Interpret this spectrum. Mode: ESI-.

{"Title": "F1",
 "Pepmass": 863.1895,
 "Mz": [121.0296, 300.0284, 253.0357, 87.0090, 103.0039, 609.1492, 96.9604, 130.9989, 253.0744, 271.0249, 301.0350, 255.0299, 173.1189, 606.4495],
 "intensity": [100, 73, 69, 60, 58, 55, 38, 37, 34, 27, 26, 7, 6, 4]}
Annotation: Low-mass fragments fit 173.1189 C9H17O3-, 103.0039 C3H3O4-, 87.0090 C3H3O3-. CE 27.5.

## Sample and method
Species named by the depositors: Crataegus pinnatifida
MS platform: Q Exactive
Data set: Reference metabolome of Crataegus pinnatifida, several tissues, redundant spectra removed
